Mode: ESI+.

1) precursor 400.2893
87.0439:9 C4H7O2+
89.0596:100 C4H9O2+
101.0595:9 C5H9O2+
103.0752:48 C5H11O2+
117.0907:9 C6H13O2+
133.0857:26 C6H13O3+
147.1012:31 C7H15O3+
161.1167:8 C8H17O3+
205.1430:6 C10H21O4+
383.2661:12
Likely formula C18H38O8 ([M+NH4]+, ion C18H42NO8+). Likely class: Organooxygen compounds. Retention time: 3.2 min.

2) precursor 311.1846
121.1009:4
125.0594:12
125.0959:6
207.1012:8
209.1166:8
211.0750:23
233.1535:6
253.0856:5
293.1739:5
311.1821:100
Reads as calcium adduct ion (CaC11H31N2O5+). Retention time: 3.2 min.

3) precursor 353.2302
81.0698:1 C6H9+
99.0439:1 C5H7O2+
99.0805:1 C6H11O+
103.0386:1 C4H7O3+
107.0853:1 C8H11+
109.0647:1 C7H9O+
123.0803:1 C8H11O+
335.1844:1
335.2188:11 C18H32NaO4+ (loss of H2O)
353.2296:100 C18H34NaO5+ (precursor)
A weak lead: FA 18:1;O3, C18H34O5, [M+Na]+. Retention time: 3.2 min.

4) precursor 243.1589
111.0801:16 C7H11O+
119.0854:21 C9H11+
123.1164:16 C9H15+
133.1009:62 C10H13+
161.0961:30 C11H13O+ (loss of C2H10O3)
179.1064:100 C11H15O2+ (loss of C2H8O2)
189.0904:14
207.1012:44
207.1369:17 C13H19O2+ (loss of 2 H2O)
225.1105:20
Likely formula C13H22O4 ([M+H]+, ion C13H23O4+). Retention time: 3.2 min.

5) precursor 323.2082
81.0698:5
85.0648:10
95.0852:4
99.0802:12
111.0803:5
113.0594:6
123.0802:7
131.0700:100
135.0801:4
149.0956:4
By mass alone: 131.0700 C6H11O3+, 123.0802 C8H11O+, 113.0594 C6H9O2+, 111.0803 C7H11O+, 99.0802 C6H11O+, 85.0648 C5H9O+, 81.0698 C6H9+. No formula scored well. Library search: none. Retention time: 3.2 min.

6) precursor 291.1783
99.0438:27 C5H7O2+
107.0853:26 C8H11+
109.0647:33 C7H9O+
123.0802:32 C8H11O+
125.0957:23 C8H13O+
145.1010:30 C11H13+
149.0956:26 C10H13O+
163.1114:100 C11H15O+
205.1222:50 C13H17O2+ (loss of CH10O4)
273.1844:45
Likely formula C14H26O6 ([M+H]+, ion C14H27O6+). A better scan would help confirm this. Retention time: 3.3 min.

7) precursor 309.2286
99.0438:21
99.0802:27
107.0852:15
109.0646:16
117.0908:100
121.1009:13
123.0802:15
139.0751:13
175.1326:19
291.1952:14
By mass alone: 121.1009 C9H13+, 117.0908 C6H13O2+, 109.0646 C7H9O+, 107.0852 C8H11+, 99.0802 C6H11O+, 99.0438 C5H7O2+. No formula scored well. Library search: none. Retention time: 3.3 min.

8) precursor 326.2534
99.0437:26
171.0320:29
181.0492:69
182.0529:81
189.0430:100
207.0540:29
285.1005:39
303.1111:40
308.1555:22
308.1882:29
Ion formula probably C15H36NO6+. This ion alone may not settle the call. Some main peaks are unassigned, so the spectrum may be mixed. Retention time: 3.3 min.

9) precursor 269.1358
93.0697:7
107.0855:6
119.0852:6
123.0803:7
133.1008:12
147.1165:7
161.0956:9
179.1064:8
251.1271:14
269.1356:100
By mass alone: 133.1008 C10H13+, 119.0852 C9H11+, 107.0855 C8H11+, 93.0697 C7H9+. No formula scored well. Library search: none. Retention time: 3.3 min.

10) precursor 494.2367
99.0803:31 C6H11O+
113.0598:15 C6H9O2+
137.0596:20 C8H9O2+
144.0650:41
184.0737:15 C9H12O4+•
186.0761:57 C8H12NO4+
237.0911:22 C16H13O2+
261.1262:19 C19H17O+
279.1368:100
297.1489:89 C19H21O3+
Ion formula probably C25H36NO9+. A better scan would help confirm this. Retention time: 3.3 min.

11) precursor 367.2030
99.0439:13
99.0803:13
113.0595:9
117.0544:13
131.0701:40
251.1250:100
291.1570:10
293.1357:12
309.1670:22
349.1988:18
By mass alone: 131.0701 C6H11O3+, 117.0544 C5H9O3+, 113.0595 C6H9O2+, 99.0803 C6H11O+, 99.0439 C5H7O2+. No formula scored well. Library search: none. Retention time: 3.4 min.

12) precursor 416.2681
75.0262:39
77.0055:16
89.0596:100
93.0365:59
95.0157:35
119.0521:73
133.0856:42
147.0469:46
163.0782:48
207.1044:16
By mass alone: 133.0856 C6H13O3+, 89.0596 C4H9O2+. Often a marker: 133.0856 (polyethylene glycol unit), 89.0596 (polyethylene glycol unit); isomers are possible. No formula scored well. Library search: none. Retention time: 3.4 min.

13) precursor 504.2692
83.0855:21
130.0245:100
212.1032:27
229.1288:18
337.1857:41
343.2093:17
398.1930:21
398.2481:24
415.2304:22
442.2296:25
By mass alone: 83.0855 C6H11+. No formula scored well. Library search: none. Retention time: 3.4 min.

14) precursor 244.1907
81.0699:8 C6H9+
90.0548:13 C3H8NO2+
95.0854:13 C7H11+
109.1011:8 C8H13+
116.0704:100 C5H10NO2+
143.1064:17 C8H15O2+
156.1385:6 C9H18NO+ (loss of C4H8O2)
170.0596:20
198.0542:49
216.0668:9
Likely formula C13H25NO3 ([M+H]+, ion C13H26NO3+). Retention time: 3.4 min.
Possible structures for C13H25NO3 [M+H]+ (probability): 6% Val-C8:0, CCCCCCCC(=O)NC(C(=O)O)C(C)C; 4% Ala-C10:0, CCCCCCCCCC(=O)NC(C)C(=O)O; 90% not listed

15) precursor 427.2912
81.0699:34 C6H9+
83.0855:13 C6H11+
85.0648:35 C5H9O+
87.0440:24 C4H7O2+
89.0596:100 C4H9O2+
99.0803:90 C6H11O+
103.0751:14 C5H11O2+
133.0856:36 C6H13O3+
143.1064:19 C8H15O2+
157.1221:19 C9H17O2+
Likely formula C20H42O9 ([M+H]+, ion C20H43O9+). Likely class: Organooxygen compounds. A better scan would help confirm this. Retention time: 3.4 min.

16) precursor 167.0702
79.0543:5 C6H7+ (loss of C3H4O3)
81.0699:4 C6H9+ (loss of C3H2O3)
93.0697:7 C7H9+ (loss of C2H2O3)
95.0853:5 C7H11+ (loss of C2O3)
107.0853:18
109.0646:9 C7H9O+ (loss of C2H2O2)
121.1010:8
123.0438:9 C7H7O2+ (loss of C2H4O)
149.0959:11
167.0700:100 C9H11O3+ (precursor)
Likely formula C9H10O3 ([M+H]+, ion C9H11O3+). Retention time: 3.4 min.

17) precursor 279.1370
107.0489:15 C7H7O+
117.0697:11 C9H9+
131.0489:11 C9H7O+
135.0802:13 C9H11O+
199.0749:12 C13H11O2+ (loss of C6H8)
211.0750:71 C14H11O2+ (loss of C5H8)
223.0748:8 C15H11O2+ (loss of C4H8)
225.0907:46 C15H13O2+ (loss of C4H6)
237.0906:63 C16H13O2+ (loss of C3H6)
279.1368:100 C19H19O2+ (precursor)
Likely formula C19H18O2 ([M+H]+, ion C19H19O2+). Retention time: 3.5 min.
Possible structures (probability): 26% Oc1ccc2cc1Oc1ccc(cc1)CCC=CC=CC2 as [M+H]+; 4% Oc1ccc2cc1Oc1ccc(cc1)CCC=CC(O)CC2 as [M+H-H2O]+; 70% not listed

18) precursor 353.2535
81.0699:34 C6H9+
83.0856:9 C6H11+
85.0648:46 C5H9O+
97.0647:9 C6H9O+
99.0803:100 C6H11O+
103.0752:19 C5H11O2+
117.0908:13 C6H13O2+
143.1064:23 C8H15O2+
157.1221:20 C9H17O2+
353.2533:16 C17H37O7+ (precursor)
Likely formula C17H36O7 ([M+H]+, ion C17H37O7+). Likely class: Organooxygen compounds. A better scan would help confirm this. Retention time: 3.5 min.
Possible structures for C17H36O7 [M+H]+ (probability): 5% CC(O)COC(C)COC(C)COC(C)COC(C)COCCO (in silico); 5% CC(CO)OCC(C)OCC(C)OCC(C)OCC(C)OCCO (in silico); 90% not listed

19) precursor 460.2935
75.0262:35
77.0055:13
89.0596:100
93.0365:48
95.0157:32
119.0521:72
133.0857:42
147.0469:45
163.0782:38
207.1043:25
By mass alone: 133.0857 C6H13O3+, 89.0596 C4H9O2+. Often a marker: 133.0857 (polyethylene glycol unit), 89.0596 (polyethylene glycol unit); isomers are possible. No formula scored well. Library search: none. Retention time: 3.5 min.

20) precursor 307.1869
95.0855:21 C7H11+
99.0438:29 C5H7O2+
107.0855:17 C8H11+
109.0647:20 C7H9O+
115.0755:19 C6H11O2+
123.0803:20 C8H11O+
135.0802:17 C9H11O+
163.1116:21 C11H15O+
289.1793:24
307.1884:100 C16H28NaO4+ (precursor)
Ion formula probably C16H28NaO4+. The call may need more than this one scan. Retention time: 3.5 min.

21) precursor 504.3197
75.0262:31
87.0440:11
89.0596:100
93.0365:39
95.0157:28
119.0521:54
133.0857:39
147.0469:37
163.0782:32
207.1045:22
By mass alone: 133.0857 C6H13O3+, 89.0596 C4H9O2+, 87.0440 C4H7O2+. Often a marker: 133.0857 (polyethylene glycol unit), 89.0596 (polyethylene glycol unit); isomers are possible. No formula scored well. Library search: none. Retention time: 3.5 min.

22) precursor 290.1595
97.0645:15 C6H9O+
104.0702:14 C4H10NO2+
115.0751:100 C6H11O2+
121.0432:12
145.0254:12
186.0751:15 C8H12NO4+
258.7097:14
272.1663:21
Ion formula probably C13H24NO6+. Retention time: 3.5 min.

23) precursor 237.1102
93.0699:5 C7H9+
95.0854:4 C7H11+
109.0648:5 C7H9O+
119.0854:4 C9H11+
133.1012:5 C10H13+
139.0751:12 C8H11O2+ (loss of C3H7NaO2)
149.0959:5 C10H13O+ (loss of CH5NaO3)
151.0753:9 C9H11O2+ (loss of C2H7NaO2)
219.1375:9
237.1096:100 C11H18NaO4+ (precursor)
Likely formula C11H18O4 ([M+Na]+, ion C11H18NaO4+). This ion alone may not settle the call. Retention time: 3.5 min.

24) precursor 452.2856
81.0698:8 C6H9+
85.0646:10 C5H9O+
99.0438:4 C5H7O2+
99.0803:23 C6H11O+
113.0595:100 C6H9O2+
144.0654:48 C6H10NO3+
157.1220:7 C9H17O2+
202.1068:23 C9H16NO4+
318.1914:4
434.2725:11 C21H40NO8+ (loss of H2O)
Ion formula probably C21H42NO9+. This ion alone may not settle the call. Retention time: 3.5 min.

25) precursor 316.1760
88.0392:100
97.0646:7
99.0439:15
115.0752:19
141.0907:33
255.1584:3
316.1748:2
By mass alone: 141.0907 C8H13O2+, 115.0752 C6H11O2+, 99.0439 C5H7O2+, 97.0646 C6H9O+, 88.0392 C3H6NO2+. Tentative formulas, best first: C15H26NO6+, score 0.45. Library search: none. Retention time: 3.6 min.

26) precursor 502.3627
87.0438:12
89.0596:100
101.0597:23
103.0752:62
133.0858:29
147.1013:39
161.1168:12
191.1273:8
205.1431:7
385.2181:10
By mass alone: 161.1168 C8H17O3+, 147.1013 C7H15O3+, 133.0858 C6H13O3+, 103.0752 C5H11O2+, 101.0597 C5H9O2+, 89.0596 C4H9O2+, 87.0438 C4H7O2+. Often a marker: 133.0858 (polyethylene glycol unit), 89.0596 (polyethylene glycol unit); isomers are possible. No formula scored well. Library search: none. Retention time: 3.6 min.

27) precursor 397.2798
81.0699:35 C6H9+
85.0648:38 C5H9O+
87.0440:13 C4H7O2+
89.0596:48 C4H9O2+
99.0803:100 C6H11O+
103.0752:16 C5H11O2+
117.0908:11 C6H13O2+
143.1064:21 C8H15O2+
157.1221:19 C9H17O2+
397.2762:13 C19H41O8+ (precursor)
Likely formula C19H40O8 ([M+H]+, ion C19H41O8+). A better scan would help confirm this. Retention time: 3.6 min.
Possible structures for C19H40O8 [M+H]+ (probability): 5% CC(CO)OCC(C)OCC(C)OCC(C)OCC(C)OCCOCCO (in silico); 5% COCC(O)COC(C)COC(C)COC(C)COC(C)COC(C)CO; 90% not listed

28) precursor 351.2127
93.0696:7 C7H9+
97.0647:7 C6H9O+
99.0440:14 C5H7O2+
107.0853:7 C8H11+
109.0647:8 C7H9O+
115.0752:7 C6H11O2+
149.0956:8 C10H13O+
153.0908:8 C9H13O2+
333.2044:8 C18H30NaO4+ (loss of H2O)
351.2141:100 C18H32NaO5+ (precursor)
Likely formula C18H32O5 ([M+Na]+, ion C18H32NaO5+). A better scan would help confirm this. Retention time: 3.6 min.
Possible structures for C18H32O5 [M+Na]+ (probability): 10% 12-(5-ethyloxolan-2-yl)-7,12-dihydroxydodec-9-enoic acid, CCC1CCC(C(O)CC=CCC(O)CCCCCC(=O)O)O1; 3% CCC(O)C1CC(O)C(CC=CCCCCCCCC(=O)O)O1; 87% not listed

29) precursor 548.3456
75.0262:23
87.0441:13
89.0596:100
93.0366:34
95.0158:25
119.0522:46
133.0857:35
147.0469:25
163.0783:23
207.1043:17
By mass alone: 133.0857 C6H13O3+, 89.0596 C4H9O2+, 87.0441 C4H7O2+. Often a marker: 133.0857 (polyethylene glycol unit), 89.0596 (polyethylene glycol unit); isomers are possible. No formula scored well. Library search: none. Retention time: 3.6 min.

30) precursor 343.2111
81.0700:20 C6H9+
83.0491:23 C5H7O+
95.0853:20 C7H11+
97.0646:18 C6H9O+
99.0438:19 C5H7O2+
107.0854:23 C8H11+
109.0645:29 C7H9O+
119.0853:20 C9H11+
125.0959:18 C8H13O+
181.0491:100 C9H9O4+
Ion formula probably C18H31O6+. Retention time: 3.6 min.

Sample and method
Organism listed for the study: Homo sapiens
Acquired on: Q Exactive
Study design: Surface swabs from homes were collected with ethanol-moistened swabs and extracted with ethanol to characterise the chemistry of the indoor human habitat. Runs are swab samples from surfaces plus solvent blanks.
Material: surface swab
Setting: house
Extract: ethanol
Title: Homechem LCMS data
Repository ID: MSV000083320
